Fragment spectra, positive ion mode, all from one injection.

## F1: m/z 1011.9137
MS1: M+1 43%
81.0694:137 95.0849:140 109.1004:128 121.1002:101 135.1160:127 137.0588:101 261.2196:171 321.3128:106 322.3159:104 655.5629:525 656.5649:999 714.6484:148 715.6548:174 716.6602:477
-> The ion is C65H120NO6+. Class: Glycerolipids. The selected precursor is its M+1 isotope peak. Confidence 0.96. Retention 15.9 min. Collision energy 27.

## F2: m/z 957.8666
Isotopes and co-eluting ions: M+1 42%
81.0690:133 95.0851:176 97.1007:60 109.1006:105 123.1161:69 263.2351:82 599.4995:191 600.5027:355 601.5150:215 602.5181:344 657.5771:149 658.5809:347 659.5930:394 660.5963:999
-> The ion is C61H114NO6+. The selected precursor is its M+1 isotope peak. Retention 15.4 min. Collision energy 27.

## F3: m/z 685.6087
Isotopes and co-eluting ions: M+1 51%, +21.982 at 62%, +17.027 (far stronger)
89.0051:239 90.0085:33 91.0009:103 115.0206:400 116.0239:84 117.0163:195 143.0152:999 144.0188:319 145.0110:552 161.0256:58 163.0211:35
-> Tentative composition C42H83O4S+. The selected precursor is its M+2 isotope peak. Confidence 0.51. Retention 14.5 min. Collision energy 27.

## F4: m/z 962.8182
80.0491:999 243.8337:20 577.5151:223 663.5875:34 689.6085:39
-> Tentative composition C60H109NNaO6+. Another ion of the same compound would help confirm this. Confidence 0.51. Retention 14.9 min. Collision energy 27.
Peaks: 80.0491: C5H6N+

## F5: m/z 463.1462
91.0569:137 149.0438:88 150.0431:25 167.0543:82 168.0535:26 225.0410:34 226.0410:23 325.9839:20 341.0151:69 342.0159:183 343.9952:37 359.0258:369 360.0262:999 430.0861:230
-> Reads as siloxane background ion. Confidence 0.95. Retention 15.2 min. Collision energy 27.

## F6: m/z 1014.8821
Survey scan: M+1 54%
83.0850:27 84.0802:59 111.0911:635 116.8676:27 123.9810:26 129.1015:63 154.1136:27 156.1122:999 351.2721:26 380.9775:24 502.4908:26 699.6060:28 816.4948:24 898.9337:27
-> By mass alone: 111.0911 C6H11N2+, 84.0802 C5H10N+. Retention 15.2 min. Collision energy 27.

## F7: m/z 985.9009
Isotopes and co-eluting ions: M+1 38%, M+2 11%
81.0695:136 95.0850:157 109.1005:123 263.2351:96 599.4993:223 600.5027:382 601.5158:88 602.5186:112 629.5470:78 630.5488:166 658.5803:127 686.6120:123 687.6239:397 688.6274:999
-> The ion is C63H118NO6+. The selected precursor is its M+1 isotope peak. Retention 15.7 min. Collision energy 27.

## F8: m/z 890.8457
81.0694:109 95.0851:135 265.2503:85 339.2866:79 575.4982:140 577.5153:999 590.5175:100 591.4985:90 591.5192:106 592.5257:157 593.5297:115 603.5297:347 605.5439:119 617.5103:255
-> By mass alone: 95.0851 C7H11+, 81.0694 C6H9+. The spectrum may be mixed. Retention 14.8 min. Collision energy 27.

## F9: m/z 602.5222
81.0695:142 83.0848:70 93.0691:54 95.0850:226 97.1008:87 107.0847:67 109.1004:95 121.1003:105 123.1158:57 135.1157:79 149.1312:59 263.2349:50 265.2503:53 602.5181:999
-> By mass alone: 149.1312 C11H17+, 135.1157 C10H15+, 123.1158 C9H15+, 121.1003 C9H13+, 109.1004 C8H13+, 107.0847 C8H11+, 97.1008 C7H13+, 95.0850 C7H11+, 93.0691 C7H9+, 83.0848 C6H11+, 81.0695 C6H9+. Retention 14.9 min. Collision energy 27.

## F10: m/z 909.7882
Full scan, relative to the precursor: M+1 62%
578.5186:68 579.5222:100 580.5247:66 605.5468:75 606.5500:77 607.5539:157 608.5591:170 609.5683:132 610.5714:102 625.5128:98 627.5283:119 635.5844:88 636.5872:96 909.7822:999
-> Tentative composition C57H106NaO6+. Retention 15.8 min. Collision energy 27.

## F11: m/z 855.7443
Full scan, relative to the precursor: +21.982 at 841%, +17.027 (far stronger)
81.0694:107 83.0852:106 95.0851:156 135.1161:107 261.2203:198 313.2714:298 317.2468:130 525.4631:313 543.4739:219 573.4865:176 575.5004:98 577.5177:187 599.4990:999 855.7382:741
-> By mass alone: 135.1161 C10H15+, 95.0851 C7H11+, 83.0852 C6H11+, 81.0694 C6H9+. Retention 14.6 min. Collision energy 27.

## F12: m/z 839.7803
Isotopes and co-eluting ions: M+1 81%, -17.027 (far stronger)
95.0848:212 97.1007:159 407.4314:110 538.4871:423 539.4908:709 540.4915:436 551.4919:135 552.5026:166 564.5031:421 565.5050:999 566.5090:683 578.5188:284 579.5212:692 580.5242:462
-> Tentative composition C51H103N2O6+. Another ion of the same compound would help confirm this. Confidence 0.89. Retention 15.0 min. Collision energy 27.
Peaks: 95.0848: C7H11+; 97.1007: C7H13+; 407.4314: C27H55N2+; 566.5090: C35H68NO4+; 580.5242: C36H70NO4+

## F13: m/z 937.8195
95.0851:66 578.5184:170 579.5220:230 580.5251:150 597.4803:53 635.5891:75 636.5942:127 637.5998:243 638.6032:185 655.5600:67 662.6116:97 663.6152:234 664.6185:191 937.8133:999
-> Tentative composition C59H110NaO6+. The spectrum may be mixed. Retention 16.0 min. Collision energy 27.

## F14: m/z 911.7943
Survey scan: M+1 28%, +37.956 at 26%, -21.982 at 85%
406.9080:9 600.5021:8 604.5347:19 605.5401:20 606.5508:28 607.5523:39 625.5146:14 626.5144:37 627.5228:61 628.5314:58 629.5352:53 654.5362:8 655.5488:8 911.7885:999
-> Tentative composition C57H106NaO6+. The selected precursor is its M+2 isotope peak. Retention 15.5 min. Collision energy 27.

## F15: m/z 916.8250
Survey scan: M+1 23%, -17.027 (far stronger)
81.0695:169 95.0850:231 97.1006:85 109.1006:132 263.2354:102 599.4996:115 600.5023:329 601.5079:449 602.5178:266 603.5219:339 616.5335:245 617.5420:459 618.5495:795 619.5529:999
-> The ion is C58H108NO6+. The selected precursor is its M+2 isotope peak. Retention 15.0 min. Collision energy 27.

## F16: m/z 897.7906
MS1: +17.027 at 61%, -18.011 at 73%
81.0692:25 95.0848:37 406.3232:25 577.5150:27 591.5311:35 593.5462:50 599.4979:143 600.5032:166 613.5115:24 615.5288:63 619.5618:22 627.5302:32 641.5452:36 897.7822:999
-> By mass alone: 95.0848 C7H11+, 81.0692 C6H9+. Retention 15.7 min. Collision energy 27.

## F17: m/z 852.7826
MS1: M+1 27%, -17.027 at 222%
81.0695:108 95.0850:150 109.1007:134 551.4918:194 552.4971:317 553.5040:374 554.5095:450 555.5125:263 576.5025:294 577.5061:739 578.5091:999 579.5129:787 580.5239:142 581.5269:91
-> By mass alone: 109.1007 C8H13+, 95.0850 C7H11+, 81.0695 C6H9+. Retention 14.9 min. Collision energy 27.

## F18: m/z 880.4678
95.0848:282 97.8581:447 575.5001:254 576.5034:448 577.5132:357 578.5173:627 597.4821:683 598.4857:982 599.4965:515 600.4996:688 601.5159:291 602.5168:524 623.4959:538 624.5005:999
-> By mass alone: 95.0848 C7H11+. The spectrum may be mixed. Retention 14.8 min. Collision energy 27.

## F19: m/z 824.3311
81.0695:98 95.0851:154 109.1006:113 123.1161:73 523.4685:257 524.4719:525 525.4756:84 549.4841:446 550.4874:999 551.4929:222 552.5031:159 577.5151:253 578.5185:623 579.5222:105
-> By mass alone: 123.1161 C9H15+, 109.1006 C8H13+, 95.0851 C7H11+, 81.0695 C6H9+. Retention 14.9 min. Collision energy 27.

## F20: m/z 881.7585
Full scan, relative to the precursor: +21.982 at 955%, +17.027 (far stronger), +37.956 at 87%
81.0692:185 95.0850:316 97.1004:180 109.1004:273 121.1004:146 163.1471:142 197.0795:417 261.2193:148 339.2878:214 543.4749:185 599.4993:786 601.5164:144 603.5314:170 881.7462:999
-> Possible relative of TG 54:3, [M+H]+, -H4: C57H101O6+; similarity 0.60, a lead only. By mass alone: 163.1471 C12H19+, 121.1004 C9H13+, 109.1004 C8H13+, 97.1004 C7H13+, 95.0850 C7H11+, 81.0692 C6H9+. Retention 14.6 min. Collision energy 27.

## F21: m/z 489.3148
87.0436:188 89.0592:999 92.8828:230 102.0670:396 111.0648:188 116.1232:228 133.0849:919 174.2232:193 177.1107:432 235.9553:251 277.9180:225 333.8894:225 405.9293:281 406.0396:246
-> By mass alone: 89.0592 C4H9O2+, 87.0436 C4H7O2+. Retention 14.9 min. Collision energy 27.

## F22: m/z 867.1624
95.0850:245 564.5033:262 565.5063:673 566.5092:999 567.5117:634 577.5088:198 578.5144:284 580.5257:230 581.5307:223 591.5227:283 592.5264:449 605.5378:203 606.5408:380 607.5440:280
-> By mass alone: 95.0850 C7H11+. Retention 14.9 min. Collision energy 27.

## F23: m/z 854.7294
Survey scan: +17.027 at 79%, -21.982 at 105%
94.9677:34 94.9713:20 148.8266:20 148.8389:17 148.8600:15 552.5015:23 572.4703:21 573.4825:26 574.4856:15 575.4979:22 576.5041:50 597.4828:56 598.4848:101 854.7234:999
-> Tentative composition C53H98NaO6+. The selected precursor is its M+1 isotope peak. Retention 14.8 min. Collision energy 27.

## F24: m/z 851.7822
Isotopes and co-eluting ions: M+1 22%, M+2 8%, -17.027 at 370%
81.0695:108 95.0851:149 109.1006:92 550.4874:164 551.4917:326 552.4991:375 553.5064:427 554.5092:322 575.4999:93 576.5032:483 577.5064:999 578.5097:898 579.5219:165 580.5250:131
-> Tentative composition C52H103N2O6+. Another ion of the same compound would help confirm this. Confidence 0.74. Retention 14.8 min. Collision energy 27.
Peaks: 81.0695: C6H9+; 95.0851: C7H11+; 109.1006: C8H13+; 554.5092: C34H68NO4+; 577.5064: C36H67NO4+•; 578.5097: C36H68NO4+; 580.5250: C36H70NO4+

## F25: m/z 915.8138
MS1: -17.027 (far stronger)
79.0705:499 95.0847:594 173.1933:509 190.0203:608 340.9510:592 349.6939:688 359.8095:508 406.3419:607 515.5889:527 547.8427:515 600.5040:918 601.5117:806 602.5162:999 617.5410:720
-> Tentative composition C58H108NO6+. The selected precursor is its M+1 isotope peak. Retention 14.9 min. Collision energy 27.

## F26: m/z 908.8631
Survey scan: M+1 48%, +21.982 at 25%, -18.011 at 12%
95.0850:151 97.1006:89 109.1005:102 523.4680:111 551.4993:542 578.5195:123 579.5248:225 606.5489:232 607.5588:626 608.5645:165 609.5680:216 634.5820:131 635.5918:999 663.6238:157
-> The ion is C57H114NO6+. Class: Glycerolipids. This scan alone may not settle the call. Confidence 0.98. Retention 16.2 min. Collision energy 27.
Peaks: 95.0850: C7H11+; 97.1006: C7H13+; 109.1005: C8H13+; 523.4680: C33H63O4+; 551.4993: C35H67O4+; 607.5588: C39H75O4+; 635.5918: C41H79O4+; 663.6238: C43H83O4+

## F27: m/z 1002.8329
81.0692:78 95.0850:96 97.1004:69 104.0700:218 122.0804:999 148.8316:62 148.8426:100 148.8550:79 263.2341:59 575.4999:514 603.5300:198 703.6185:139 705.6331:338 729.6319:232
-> By mass alone: 122.0804 C4H12NO3+, 104.0700 C4H10NO2+, 97.1004 C7H13+, 95.0850 C7H11+, 81.0692 C6H9+. Retention 14.7 min. Collision energy 27.

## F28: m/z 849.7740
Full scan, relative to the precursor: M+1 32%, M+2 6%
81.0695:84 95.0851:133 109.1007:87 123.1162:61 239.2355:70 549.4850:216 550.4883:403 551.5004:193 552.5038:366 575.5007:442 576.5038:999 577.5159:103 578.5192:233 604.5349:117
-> The ion is C53H102NO6+. The selected precursor is its M+1 isotope peak. Retention 14.8 min. Collision energy 27.

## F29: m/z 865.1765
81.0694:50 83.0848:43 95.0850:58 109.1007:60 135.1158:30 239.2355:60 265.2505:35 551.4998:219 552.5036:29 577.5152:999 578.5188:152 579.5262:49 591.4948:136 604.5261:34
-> By mass alone: 109.1007 C8H13+, 95.0850 C7H11+. Retention 14.6 min. Collision energy 27.

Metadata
Source: Helicoverpa armigera
MS platform: Thermo Fusion Tribrid Orbitrap
Material: whole larvae
Treatment: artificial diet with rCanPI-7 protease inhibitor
Time: late response (48 h)
Medium: artificial diet
Method: positive mode
This injection: sample source: Late
Data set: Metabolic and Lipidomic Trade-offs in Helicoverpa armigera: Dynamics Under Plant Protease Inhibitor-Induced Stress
